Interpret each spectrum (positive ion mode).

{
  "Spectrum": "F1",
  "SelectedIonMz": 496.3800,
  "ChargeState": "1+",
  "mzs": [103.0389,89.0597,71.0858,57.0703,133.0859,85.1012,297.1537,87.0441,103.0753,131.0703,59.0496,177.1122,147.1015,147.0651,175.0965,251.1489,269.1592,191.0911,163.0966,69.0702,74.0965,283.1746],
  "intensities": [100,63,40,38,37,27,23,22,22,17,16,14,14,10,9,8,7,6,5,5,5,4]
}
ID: C25H54NO8+; most likely C25H50O8 as [M+NH4]+. No structure assigned. Elutes at 5.0 min.
Chance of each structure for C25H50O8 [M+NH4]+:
CCCCCCCCCCCCCOCCOCCOCCOCCOCCOCC(=O)O (0.36)
something else (0.64)
Assigned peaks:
57.0703: C4H9+
59.0496: C3H7O+
69.0702: C5H9+
71.0858: C5H11+
85.1012: C6H13+
87.0441: C4H7O2+
89.0597: C4H9O2+
103.0389: C4H7O3+
103.0753: C5H11O2+
131.0703: C6H11O3+
133.0859: C6H13O3+
147.0651: C6H11O4+
147.1015: C7H15O3+
163.0966: C7H15O4+
175.0965: C8H15O4+
177.1122: C8H17O4+
191.0911: C8H15O5+
251.1489: C11H23O6+
269.1592: C11H25O7+
283.1746: C12H27O7+
297.1537: C12H25O8+

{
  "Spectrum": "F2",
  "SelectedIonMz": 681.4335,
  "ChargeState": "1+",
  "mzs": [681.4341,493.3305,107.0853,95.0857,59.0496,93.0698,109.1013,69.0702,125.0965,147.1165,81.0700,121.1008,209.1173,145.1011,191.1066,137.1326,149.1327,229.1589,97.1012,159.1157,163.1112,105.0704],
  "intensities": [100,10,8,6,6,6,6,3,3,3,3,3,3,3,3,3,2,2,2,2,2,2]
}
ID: Small ions: 149.1327 C11H17+, 147.1165 C11H15+, 145.1011 C11H13+, 137.1326 C10H17+, 125.0965 C8H13O+, 121.1008 C9H13+, 109.1013 C8H13+, 107.0853 C8H11+, 105.0704 C8H9+, 97.1012 C7H13+, 95.0857 C7H11+, 93.0698 C7H9+, 81.0700 C6H9+, 69.0702 C5H9+, 59.0496 C3H7O+. Tentative formulas, best first: C41H61O8+, score 0.14. Elutes at 5.0 min.

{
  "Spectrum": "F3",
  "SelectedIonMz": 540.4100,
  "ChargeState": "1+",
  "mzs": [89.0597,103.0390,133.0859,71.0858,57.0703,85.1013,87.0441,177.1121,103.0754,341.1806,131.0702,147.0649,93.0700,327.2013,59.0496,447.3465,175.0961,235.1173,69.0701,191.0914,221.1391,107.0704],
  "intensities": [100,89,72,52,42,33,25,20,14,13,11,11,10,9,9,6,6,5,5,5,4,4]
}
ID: Tentatively CCCCCCCCCCCCCOCCOCCOCCOCCOCCOCCOCC(=O)O or a related isomer (C27H54O9, [M+NH4]+). Class: Carboxylic acids and derivatives. Elutes at 5.0 min.
Chance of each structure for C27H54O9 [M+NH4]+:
CCCCCCCCCCCCCOCCOCCOCCOCCOCCOCCOCC(=O)O (0.68)
something else (0.32)
Assigned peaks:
57.0703: C4H9+
59.0496: C3H7O+
69.0701: C5H9+
71.0858: C5H11+
85.1013: C6H13+
87.0441: C4H7O2+
89.0597: C4H9O2+
93.0700: C7H9+
103.0390: C4H7O3+
103.0754: C5H11O2+
107.0704: C4H11O3+
131.0702: C6H11O3+
133.0859: C6H13O3+
147.0649: C6H11O4+
175.0961: C8H15O4+
177.1121: C8H17O4+
191.0914: C8H15O5+
221.1391: C10H21O5+
235.1173: C10H19O6+
327.2013: C14H31O8+
341.1806: C14H29O9+

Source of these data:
Source given for the study: environmental samples
Acquired on: Q Exactive
Preparation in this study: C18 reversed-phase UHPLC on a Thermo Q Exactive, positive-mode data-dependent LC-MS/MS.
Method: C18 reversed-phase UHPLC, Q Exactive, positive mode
Study: EMP 500 Metabolomics
